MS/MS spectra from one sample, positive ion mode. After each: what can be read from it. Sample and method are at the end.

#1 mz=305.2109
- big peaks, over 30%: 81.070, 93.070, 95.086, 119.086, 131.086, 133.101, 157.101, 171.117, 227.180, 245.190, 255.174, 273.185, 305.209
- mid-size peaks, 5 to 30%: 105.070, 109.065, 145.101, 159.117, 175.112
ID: Neutral losses: CH4O to 273.185, C2H4O2 to 245.190. By mass alone: 171.117 C13H15+, 159.117 C12H15+, 157.101 C12H13+, 145.101 C11H13+, 133.101 C10H13+, 131.086 C10H11+, 119.086 C9H11+, 109.065 C7H9O+, 105.070 C8H9+, 95.086 C7H11+, 93.070 C7H9+, 81.070 C6H9+. No formula scored well. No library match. Elutes at 635 s.

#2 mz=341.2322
- big peaks, over 30%: 115.039 [C5H7O3+], 137.060 [C8H9O2+], 165.055 [C9H9O3+], 193.122 [C12H17O2+], 221.117, 249.185 [C16H25O2+ (loss of C3H8O3)], 253.143, 277.180 [C17H25O3+ (loss of C2H8O2)], 281.212 [C17H29O3+ (loss of C2H4O2)], 309.208 [C18H29O4+ (loss of CH4O)]
- mid-size peaks, 5 to 30%: 123.044 [C7H7O2+], 133.101 [C10H13+], 175.112 [C12H15O+], 179.107 [C11H15O2+], 183.065 [C9H11O4+], 197.081 [C10H13O4+], 239.127, 295.190 [C17H27O4+ (loss of C2H6O)]
ID: C19H33O5+; most likely C19H32O5 as [M+H]+. No structure assigned. Elutes at 633 s.

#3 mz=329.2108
- big peaks, over 30%: 91.055 [C7H7+], 93.070 [C7H9+], 95.086 [C7H11+], 105.070 [C8H9+], 119.086 [C9H11+], 147.080 [C10H11O+], 269.190 [C19H25O+ (loss of C2H4O2)], 297.185, 329.211 [C21H29O3+ precursor]
- mid-size peaks, 5 to 30%: 81.070 [C6H9+], 133.065 [C9H9O+], 133.101 [C10H13+], 135.081 [C9H11O+], 143.085 [C11H11+], 147.117 [C11H15+], 157.101 [C12H13+], 159.117 [C12H15+], 161.096 [C11H13O+]
ID: Composition C21H29O3+; not identified further. Elutes at 644 s.

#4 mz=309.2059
- big peaks, over 30%: 137.060 [C8H9O2+], 277.180 [C17H25O3+ (loss of CH4O)], 295.191 [C17H27O4+ (loss of CH2)]
- mid-size peaks, 5 to 30%: 81.070 [C6H9+], 95.086 [C7H11+], 107.086 [C8H11+], 111.044 [C6H7O2+], 121.101 [C9H13+], 135.117 [C10H15+], 147.117 [C11H15+], 149.096 [C10H13O+], 161.096 [C11H13O+], 175.112 [C12H15O+], 193.122 [C12H17O2+], 203.180 [C15H23+], 231.174 [C16H23O+ (loss of C2H6O3)], 235.112, 249.185 [C16H25O2+ (loss of C2H4O2)]
ID: C18H29O4+; most likely C18H28O4 as [M+H]+. No structure assigned. Elutes at 639 s.

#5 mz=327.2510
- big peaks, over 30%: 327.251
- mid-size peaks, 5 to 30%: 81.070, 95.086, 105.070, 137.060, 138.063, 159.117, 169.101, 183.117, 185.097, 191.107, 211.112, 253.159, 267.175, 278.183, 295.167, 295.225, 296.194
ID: Composition C17H36NaO4+; not identified further. Another ion of the same compound would help confirm this. Elutes at 639 s.

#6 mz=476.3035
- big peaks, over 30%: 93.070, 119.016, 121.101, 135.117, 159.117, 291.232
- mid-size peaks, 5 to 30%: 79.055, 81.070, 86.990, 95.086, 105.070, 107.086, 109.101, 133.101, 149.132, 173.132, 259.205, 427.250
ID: By mass alone: 159.117 C12H15+, 149.132 C11H17+, 135.117 C10H15+, 133.101 C10H13+, 121.101 C9H13+, 109.101 C8H13+, 107.086 C8H11+, 105.070 C8H9+, 95.086 C7H11+, 93.070 C7H9+, 81.070 C6H9+, 79.055 C6H7+. No formula scored well. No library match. Elutes at 648 s.

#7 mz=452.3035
- big peaks, over 30%: 81.070 [C6H9+], 95.086 [C7H11+], 217.195 [C16H25+], 235.205 [C16H27O+], 271.227
- mid-size peaks, 5 to 30%: 83.086 [C6H11+], 97.102 [C7H13+], 109.101 [C8H13+], 119.016 [C4H7O2S+], 119.086 [C9H11+], 121.101 [C9H13+], 123.117 [C9H15+], 133.101 [C10H13+], 135.117 [C10H15+], 147.117 [C11H15+], 161.132 [C12H17+], 267.232 [C17H31O2+], 403.251
ID: C22H46NO6S+; most likely C22H42O6S as [M+NH4]+. No structure assigned. Elutes at 651 s.

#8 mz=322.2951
- big peaks, over 30%: 89.060, 151.097 [C6H15O4+]
- mid-size peaks, 5 to 30%: 81.071 [C6H9+], 85.102 [C6H13+], 107.071 [C4H11O3+], 133.086, 149.060, 150.063, 234.157, 273.185, 290.183, 305.270 [C17H37O4+ (loss of NH3)]
- small peaks, up to 5%: 93.071 [C7H9+], 95.086, 107.086 [C8H11+], 119.086, 121.102 [C9H13+], 159.117
ID: Tentatively 2-[2-(2-undecoxyethoxy)ethoxy]ethanol, CCCCCCCCCCCOCCOCCOCCO or a related isomer (C17H36O4, [M+NH4]+). Class: Organooxygen compounds. Elutes at 640 s.
Chance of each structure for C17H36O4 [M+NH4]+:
- 2-[2-(2-undecoxyethoxy)ethoxy]ethanol, CCCCCCCCCCCOCCOCCOCCO 0.66
- 2-[2-[2-(9-methyldecoxy)ethoxy]ethoxy]ethanol, CC(C)CCCCCCCCOCCOCCOCCO 0.07
- something else 0.27

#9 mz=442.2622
- big peaks, over 30%: 79.055 [C6H7+], 81.070 [C6H9+], 91.055 [C7H7+], 93.070 [C7H9+], 105.070 [C8H9+], 117.070 [C9H9+], 119.086 [C9H11+], 129.070 [C10H9+], 131.086 [C10H11+], 133.101 [C10H13+], 143.086 [C11H11+], 145.101 [C11H13+], 157.101 [C12H13+], 159.117 [C12H15+], 171.117 [C13H15+], 173.133 [C13H17+], 213.164 [C16H21+], 305.211 [C19H29O3+]
ID: C23H40NO5S+; most likely C23H36O5S as [M+NH4]+. No structure assigned. Elutes at 647 s.

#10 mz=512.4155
- big peaks, over 30%: 89.060 [C4H9O2+], 133.086 [C6H13O3+]
- mid-size peaks, 5 to 30%: 85.102 [C6H13+], 117.091 [C6H13O2+], 177.112 [C8H17O4+], 257.247 [C16H33O2+], 327.201, 495.389 [C26H55O8+ (loss of NH3)]
- small peaks, up to 5%: 87.045 [C4H7O2+], 97.102 [C7H13+], 301.273
ID: Likely Dodecylheptaglycol, CCCCCCCCCCCCOCCOCCOCCOCCOCCOCCOCCO or a close isomer (C26H54O8, [M+NH4]+). Elutes at 650 s.
Chance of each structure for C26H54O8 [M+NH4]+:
- Dodecylheptaglycol, CCCCCCCCCCCCOCCOCCOCCOCCOCCOCCOCCO 0.70
- something else 0.30

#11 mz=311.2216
- big peaks, over 30%: 125.060 [C7H9O2+], 233.190 [C16H25O+ (loss of C2H6O3)], 251.143, 251.200 [C16H27O2+ (loss of C2H4O2)], 279.196 [C17H27O3+ (loss of CH4O)], 297.206 [C17H29O4+ (loss of CH2)]
- mid-size peaks, 5 to 30%: 95.086 [C7H11+], 107.086 [C8H11+], 109.101 [C8H13+], 111.044 [C6H7O2+], 121.101 [C9H13+], 133.101 [C10H13+], 159.117 [C12H15+], 177.127 [C12H17O+], 195.138 [C12H19O2+], 237.128, 241.122, 279.137
ID: C18H31O4+; most likely C18H30O4 as [M+H]+. No structure assigned. Elutes at 627 s.

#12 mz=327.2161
- big peaks, over 30%: 119.086 [C9H11+], 263.164 [C16H23O3+ (loss of C2H8O2)], 267.174, 277.216, 295.168, 295.192 [C17H27O4+ (loss of CH4O)], 295.224
- mid-size peaks, 5 to 30%: 81.071 [C6H9+], 93.070 [C7H9+], 95.086 [C7H11+], 105.070 [C8H9+], 107.086 [C8H11+], 109.065 [C7H9O+], 121.101 [C9H13+], 133.101 [C10H13+], 187.225, 207.100, 253.159
ID: Tentative composition C18H31O5+. Elutes at 635 s.

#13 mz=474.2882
- big peaks, over 30%: 119.016 [C4H7O2S+]
- mid-size peaks, 5 to 30%: 81.070 [C6H9+], 86.990 [C3H3OS+], 91.055 [C7H7+], 93.070 [C7H9+], 95.086 [C7H11+], 105.070 [C8H9+], 119.086 [C9H11+], 131.086 [C10H11+], 133.101 [C10H13+], 145.101 [C11H13+], 147.117 [C11H15+], 159.117 [C12H15+], 173.133 [C13H17+], 239.179 [C18H23+], 257.190, 289.216 [C19H29O2+], 425.235
ID: C24H44NO6S+; most likely C24H40O6S as [M+NH4]+. No structure assigned. Elutes at 637 s.

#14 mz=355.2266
- big peaks, over 30%: 79.055 [C6H7+], 91.055 [C7H7+], 93.070 [C7H9+], 105.070 [C8H9+], 131.086 [C10H11+], 133.065 [C9H9O+], 133.101 [C10H13+], 143.085 [C11H11+], 145.101 [C11H13+], 281.190 [C20H25O+ (loss of C3H6O2)], 323.200, 355.228 [C23H31O3+ precursor]
- mid-size peaks, 5 to 30%: 81.071 [C6H9+], 107.086 [C8H11+], 119.086 [C9H11+], 159.080 [C11H11O+], 173.096 [C12H13O+], 187.112 [C13H15O+]
ID: Composition C23H31O3+; not identified further. Elutes at 647 s.

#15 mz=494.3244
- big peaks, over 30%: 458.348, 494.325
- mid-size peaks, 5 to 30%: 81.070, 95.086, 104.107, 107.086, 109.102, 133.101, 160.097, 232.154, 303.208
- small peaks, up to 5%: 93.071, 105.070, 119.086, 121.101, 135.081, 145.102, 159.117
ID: By mass alone: 133.101 C10H13+, 109.102 C8H13+, 107.086 C8H11+, 104.107 C5H14NO+, 95.086 C7H11+, 93.071 C7H9+, 81.070 C6H9+. No formula scored well. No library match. Elutes at 633 s.

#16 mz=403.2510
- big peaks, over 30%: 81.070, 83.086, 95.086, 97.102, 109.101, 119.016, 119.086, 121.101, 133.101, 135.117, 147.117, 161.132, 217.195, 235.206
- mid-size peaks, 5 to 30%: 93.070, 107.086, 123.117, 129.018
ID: By mass alone: 161.132 C12H17+, 147.117 C11H15+, 135.117 C10H15+, 133.101 C10H13+, 123.117 C9H15+, 121.101 C9H13+, 119.086 C9H11+, 109.101 C8H13+, 107.086 C8H11+, 97.102 C7H13+, 95.086 C7H11+, 93.070 C7H9+, 83.086 C6H11+, 81.070 C6H9+. Candidate ion formulas, none certain: C21H39O5S+ 0.42; C24H36ClN2O+ 0.10. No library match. Elutes at 650 s.

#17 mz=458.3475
- big peaks, over 30%: 89.060, 121.065 [C8H9O+], 133.086, 165.091 [C10H13O2+], 315.180 [C16H27O6+]
- mid-size peaks, 5 to 30%: 85.102 [C6H13+], 93.070 [C7H9+], 95.086 [C7H11+], 119.086 [C9H11+], 147.081 [C10H11O+], 149.096 [C10H13O+], 177.113, 209.117 [C12H17O3+], 222.040, 227.127, 247.205 [C17H27O+], 291.232, 441.321 [C25H45O6+ (loss of NH3)]
ID: Tentatively CCCCCCCCCc1ccc(OCCOCCOCCOCCOCCO)cc1 or a related isomer (C25H44O6, [M+NH4]+). Class: Benzene and substituted derivatives. Elutes at 642 s.
Chance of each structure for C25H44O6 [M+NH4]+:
- CCCCCCC(C)(C)c1ccc(OCCOCCOCCOCCOCCO)cc1 0.28
- CCCCCCCCCc1ccc(OCCOCCOCCOCCOCCO)cc1 0.14
- something else 0.58

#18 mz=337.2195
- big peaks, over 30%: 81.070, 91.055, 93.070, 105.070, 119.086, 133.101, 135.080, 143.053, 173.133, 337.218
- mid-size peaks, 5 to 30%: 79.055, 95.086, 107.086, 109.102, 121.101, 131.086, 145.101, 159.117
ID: Candidate ion formulas, none certain: C20H33O2S+ 0.88. If C20H33O2S+: main product ions: 173.133 C13H17+, 159.117 C12H15+, 145.101 C11H13+, 143.053 C7H11OS+, 135.080 C9H11O+, 133.101 C10H13+, 131.086 C10H11+, 121.101 C9H13+, 119.086 C9H11+, 109.102 C8H13+, 107.086 C8H11+, 105.070 C8H9+, 95.086 C7H11+, 93.070 C7H9+, 91.055 C7H7+, 81.070 C6H9+, 79.055 C6H7+. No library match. Elutes at 643 s.

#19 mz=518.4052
- big peaks, over 30%: 104.107 [C5H14NO+], 518.405 [C28H56NO7+ precursor]
- mid-size peaks, 5 to 30%: 132.102 [C6H14NO2+]
- small peaks, up to 5%: 86.097, 95.086
ID: Tentatively LDGCC 18:0, CCCCCCCCCCCCCCCCCC(=O)OCC(O)COC(OCC[N+](C)(C)C)C(=O)[O-] or a related isomer (C28H55NO7, [M+H]+). Elutes at 642 s.
Chance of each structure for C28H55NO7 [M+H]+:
- LDGCC 18:0, CCCCCCCCCCCCCCCCCC(=O)OCC(O)COC(OCC[N+](C)(C)C)C(=O)[O-] 0.60
- something else 0.40

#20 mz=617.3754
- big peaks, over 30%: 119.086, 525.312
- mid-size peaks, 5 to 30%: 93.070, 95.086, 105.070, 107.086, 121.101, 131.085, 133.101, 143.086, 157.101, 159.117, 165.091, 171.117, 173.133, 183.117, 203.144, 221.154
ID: By mass alone: 173.133 C13H17+, 159.117 C12H15+, 143.086 C11H11+, 133.101 C10H13+, 131.085 C10H11+, 121.101 C9H13+, 119.086 C9H11+, 107.086 C8H11+, 105.070 C8H9+, 95.086 C7H11+, 93.070 C7H9+. No formula scored well. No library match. Elutes at 627 s.

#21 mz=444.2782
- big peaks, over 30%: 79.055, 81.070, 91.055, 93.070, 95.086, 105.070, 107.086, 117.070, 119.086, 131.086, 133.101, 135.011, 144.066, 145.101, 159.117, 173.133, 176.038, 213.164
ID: Candidate ion formulas, none certain: C23H42NO5S+ 0.78. The first would be C23H41NO5S as [M+H]+. If C23H42NO5S+: main product ions: 213.164 C16H21+, 176.038 C6H10NO3S+, 173.133 C13H17+, 159.117 C12H15+, 145.101 C11H13+, 144.066 C6H10NO3+, 135.011 C4H7O3S+, 133.101 C10H13+, 131.086 C10H11+, 119.086 C9H11+, 117.070 C9H9+, 107.086 C8H11+, 105.070 C8H9+, 95.086 C7H11+, 93.070 C7H9+, 91.055 C7H7+, 81.070 C6H9+, 79.055 C6H7+. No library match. Elutes at 645 s.

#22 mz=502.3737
- big peaks, over 30%: 89.060, 121.065 [C8H9O+], 133.086, 165.091 [C10H13O2+], 291.232, 359.206 [C18H31O7+]
- mid-size peaks, 5 to 30%: 81.070 [C6H9+], 85.102 [C6H13+], 93.070 [C7H9+], 95.086 [C7H11+], 107.086 [C8H11+], 135.081 [C9H11O+], 147.081 [C10H11O+], 149.096 [C10H13O+], 177.112, 209.116, 247.205 [C17H27O+], 485.349 [C27H49O7+ (loss of NH3)]
ID: Tentatively CCCCCCCCCc1ccc(OCCOCCOCCOCCOCCOCCO)cc1 or a related isomer (C27H48O7, [M+NH4]+). Class: Benzene and substituted derivatives. Elutes at 642 s.
Chance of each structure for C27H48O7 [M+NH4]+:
- CCCCCCC(C)(C)c1ccc(OCCOCCOCCOCCOCCOCCO)cc1 0.21
- CCCCCCCCCc1ccc(OCCOCCOCCOCCOCCOCCO)cc1 0.14
- something else 0.65

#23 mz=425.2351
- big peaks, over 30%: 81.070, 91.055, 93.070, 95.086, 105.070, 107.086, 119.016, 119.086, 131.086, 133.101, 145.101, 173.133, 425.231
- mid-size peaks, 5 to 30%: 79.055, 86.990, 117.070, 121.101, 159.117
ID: Candidate ion formulas, none certain: C23H37O5S+ 0.84. If C23H37O5S+: fragment formulas: 173.133 C13H17+, 159.117 C12H15+, 145.101 C11H13+, 133.101 C10H13+, 131.086 C10H11+, 121.101 C9H13+, 119.086 C9H11+, 119.016 C4H7O2S+, 117.070 C9H9+, 107.086 C8H11+, 105.070 C8H9+, 95.086 C7H11+, 93.070 C7H9+, 91.055 C7H7+, 86.990 C3H3OS+, 81.070 C6H9+, 79.055 C6H7+. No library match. Elutes at 638 s.

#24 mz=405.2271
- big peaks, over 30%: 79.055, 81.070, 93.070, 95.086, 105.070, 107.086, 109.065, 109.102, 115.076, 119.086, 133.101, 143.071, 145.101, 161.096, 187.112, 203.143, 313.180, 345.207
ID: Neutral losses: C2H4O2 to 345.207. Candidate ion formulas, none certain: C23H33O6+ 0.90. If C23H33O6+: peaks explained: 345.207 C21H29O4+, 313.180 C20H25O3+, 203.143 C14H19O+, 187.112 C13H15O+, 161.096 C11H13O+, 145.101 C11H13+, 143.071 C7H11O3+, 133.101 C10H13+, 119.086 C9H11+, 115.076 C6H11O2+, 109.102 C8H13+, 109.065 C7H9O+, 107.086 C8H11+, 105.070 C8H9+, 95.086 C7H11+, 93.070 C7H9+, 81.070 C6H9+, 79.055 C6H7+. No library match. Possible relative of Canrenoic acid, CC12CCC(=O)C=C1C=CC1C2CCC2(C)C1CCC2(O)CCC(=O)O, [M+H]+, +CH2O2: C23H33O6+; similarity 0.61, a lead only. Elutes at 629 s.

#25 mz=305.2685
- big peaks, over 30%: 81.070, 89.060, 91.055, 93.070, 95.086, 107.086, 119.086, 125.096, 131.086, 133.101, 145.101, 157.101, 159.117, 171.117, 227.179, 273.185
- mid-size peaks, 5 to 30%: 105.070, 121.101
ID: By mass alone: 105.070 C8H9+, 95.086 C7H11+, 93.070 C7H9+, 91.055 C7H7+, 89.060 C4H9O2+, 81.070 C6H9+. No formula scored well. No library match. Elutes at 640 s.

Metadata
Source given for the study: environmental samples
Mass spectrometer: Q Exactive
Preparation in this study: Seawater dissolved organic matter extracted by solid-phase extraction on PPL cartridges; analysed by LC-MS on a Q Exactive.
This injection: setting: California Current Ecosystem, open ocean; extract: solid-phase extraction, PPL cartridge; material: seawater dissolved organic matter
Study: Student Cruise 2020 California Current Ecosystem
